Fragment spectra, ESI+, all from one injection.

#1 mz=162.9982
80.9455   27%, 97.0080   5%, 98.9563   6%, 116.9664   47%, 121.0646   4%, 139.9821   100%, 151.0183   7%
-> Likely inorganic or metal-containing ion. Estimated probability 0.80. tR 55 s.

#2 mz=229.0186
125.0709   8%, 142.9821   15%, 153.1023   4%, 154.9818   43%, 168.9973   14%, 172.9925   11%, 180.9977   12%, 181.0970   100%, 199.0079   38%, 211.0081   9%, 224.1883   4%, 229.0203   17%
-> Losses from the precursor: CH2O to 199.0079, C2H4O2 to 168.9973. tR 70 s.

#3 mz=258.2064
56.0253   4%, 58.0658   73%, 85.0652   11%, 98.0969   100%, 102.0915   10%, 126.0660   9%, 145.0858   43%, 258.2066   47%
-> Best ion formula, uncertain: C14H28NO3+. Estimated probability 0.80. tR 32 s.

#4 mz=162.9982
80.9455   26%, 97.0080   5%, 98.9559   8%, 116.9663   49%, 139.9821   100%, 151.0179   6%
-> Likely inorganic or metal-containing ion. Estimated probability 0.80. tR 87 s.

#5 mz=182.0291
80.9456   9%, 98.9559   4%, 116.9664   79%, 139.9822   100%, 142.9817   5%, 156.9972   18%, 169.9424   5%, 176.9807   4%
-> Likely inorganic or metal-containing ion. Estimated probability 0.80. tR 69 s.

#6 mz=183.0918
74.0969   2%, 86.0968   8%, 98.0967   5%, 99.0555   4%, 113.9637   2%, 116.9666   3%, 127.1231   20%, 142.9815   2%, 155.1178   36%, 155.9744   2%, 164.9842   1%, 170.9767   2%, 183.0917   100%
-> By mass alone: 86.0968 C5H12N+, 74.0969 C4H12N+. tR 93 s.

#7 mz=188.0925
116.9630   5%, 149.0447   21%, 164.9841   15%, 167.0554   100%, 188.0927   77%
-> Likely siloxane background ion. Estimated probability 0.95. tR 54 s.

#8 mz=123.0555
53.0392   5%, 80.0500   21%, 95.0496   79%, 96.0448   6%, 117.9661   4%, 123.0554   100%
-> Losses from the precursor: HNCO to 80.0500. Ion formula C6H7N2O+; adduct and structure open. tR 79 s.

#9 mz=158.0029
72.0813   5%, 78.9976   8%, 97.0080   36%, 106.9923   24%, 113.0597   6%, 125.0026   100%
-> Not annotated. tR 34 s.

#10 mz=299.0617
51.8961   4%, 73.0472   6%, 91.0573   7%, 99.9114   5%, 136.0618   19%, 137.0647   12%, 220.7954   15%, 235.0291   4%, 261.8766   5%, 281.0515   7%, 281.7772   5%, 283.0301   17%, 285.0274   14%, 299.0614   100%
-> Losses from the precursor: H2O to 281.0515. By mass alone: 136.0618 C5H6N5+. tR 35 s.

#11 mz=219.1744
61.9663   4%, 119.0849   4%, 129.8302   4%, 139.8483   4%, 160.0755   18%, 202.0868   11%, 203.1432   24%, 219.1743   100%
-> Ion formula C15H23O+; adduct and structure open. This scan alone may not settle the call. tR 80 s.

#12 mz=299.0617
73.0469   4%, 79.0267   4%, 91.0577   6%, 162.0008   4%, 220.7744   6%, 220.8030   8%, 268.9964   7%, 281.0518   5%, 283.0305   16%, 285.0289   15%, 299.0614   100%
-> Likely metal adduct ion. Estimated probability 0.52. tR 82 s.

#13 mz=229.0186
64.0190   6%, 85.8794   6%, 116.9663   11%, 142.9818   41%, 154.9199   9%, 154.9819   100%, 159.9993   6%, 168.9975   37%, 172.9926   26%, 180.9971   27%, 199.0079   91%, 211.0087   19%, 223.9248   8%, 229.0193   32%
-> Losses from the precursor: H2O to 211.0087, CH2O to 199.0079, C2H4O2 to 168.9975. tR 44 s.

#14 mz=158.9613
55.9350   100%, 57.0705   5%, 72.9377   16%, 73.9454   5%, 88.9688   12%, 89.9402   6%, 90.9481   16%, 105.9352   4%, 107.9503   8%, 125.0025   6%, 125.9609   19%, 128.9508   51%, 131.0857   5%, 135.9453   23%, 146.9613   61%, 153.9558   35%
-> Likely inorganic or metal-containing ion. Estimated probability 0.80. tR 71 s.

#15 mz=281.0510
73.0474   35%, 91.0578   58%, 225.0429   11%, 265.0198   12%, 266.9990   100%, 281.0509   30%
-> Likely siloxane background ion. Estimated probability 0.95. tR 73 s.

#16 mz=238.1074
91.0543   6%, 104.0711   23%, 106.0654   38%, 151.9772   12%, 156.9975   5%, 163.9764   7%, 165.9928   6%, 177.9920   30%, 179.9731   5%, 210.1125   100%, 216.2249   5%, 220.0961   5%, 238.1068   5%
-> Losses from the precursor: CO to 210.1125, C5H8O4 to 106.0654. C12H16NO4+; most likely C12H15NO4 as [M+H]+. No structure assigned. Estimated probability 0.82. tR 38 s.

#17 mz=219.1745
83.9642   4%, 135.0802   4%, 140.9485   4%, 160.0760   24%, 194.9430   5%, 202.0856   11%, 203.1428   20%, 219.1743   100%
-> Ion formula C15H23O+; adduct and structure open. This scan alone may not settle the call. tR 58 s.

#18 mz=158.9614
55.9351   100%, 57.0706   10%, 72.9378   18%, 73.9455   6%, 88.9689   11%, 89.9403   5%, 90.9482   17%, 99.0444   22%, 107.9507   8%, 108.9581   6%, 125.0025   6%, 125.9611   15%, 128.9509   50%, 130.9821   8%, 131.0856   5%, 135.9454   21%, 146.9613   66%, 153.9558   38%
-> Likely inorganic or metal-containing ion. Estimated probability 0.80. tR 39 s.

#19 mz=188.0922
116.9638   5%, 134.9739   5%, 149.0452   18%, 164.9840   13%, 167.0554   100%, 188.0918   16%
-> Likely siloxane background ion. Estimated probability 0.95. tR 96 s.

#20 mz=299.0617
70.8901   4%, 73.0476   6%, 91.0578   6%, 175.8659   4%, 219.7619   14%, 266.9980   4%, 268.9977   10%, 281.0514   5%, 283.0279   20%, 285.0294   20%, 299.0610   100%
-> Likely metal adduct ion. Estimated probability 0.52. tR 61 s.

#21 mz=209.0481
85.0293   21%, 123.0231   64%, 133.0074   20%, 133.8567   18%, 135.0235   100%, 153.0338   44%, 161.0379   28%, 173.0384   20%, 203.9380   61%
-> Likely calcium adduct ion: CaC9H13O3+. Estimated probability 0.57. tR 35 s.

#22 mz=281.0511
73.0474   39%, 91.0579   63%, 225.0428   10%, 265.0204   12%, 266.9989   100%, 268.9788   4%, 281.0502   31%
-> Likely siloxane background ion. Estimated probability 0.95. tR 47 s.

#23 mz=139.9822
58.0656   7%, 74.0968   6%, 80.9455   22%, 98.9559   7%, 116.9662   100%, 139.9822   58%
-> Likely inorganic or metal-containing ion. Estimated probability 0.80. tR 57 s.

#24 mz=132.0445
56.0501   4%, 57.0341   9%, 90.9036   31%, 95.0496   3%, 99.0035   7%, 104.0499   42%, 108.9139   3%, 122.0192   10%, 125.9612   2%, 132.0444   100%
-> Losses from the precursor: CO to 104.0499. Best ion formula, uncertain: C8H6NO+. This spectrum alone may not be enough to confirm it. tR 49 s.

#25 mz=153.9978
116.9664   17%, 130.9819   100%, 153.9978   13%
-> Likely inorganic or metal-containing ion. Estimated probability 0.80. tR 36 s.

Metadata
Organism: Escherichia coli
Acquired on: Q Exactive HF
Study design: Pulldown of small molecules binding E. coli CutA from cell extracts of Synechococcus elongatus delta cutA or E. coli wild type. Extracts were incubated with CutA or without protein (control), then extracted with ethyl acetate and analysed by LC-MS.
Run details: genotype: wild type; extract: ethyl acetate, resuspended in 50% methanol; material: cell extract; treatment: no protein control; strain: BW25113
Dataset: V28 4 Cell Extracts of Synechococcus delta cutA and E. coli BW25113 WT after incubation with E. coli CutA
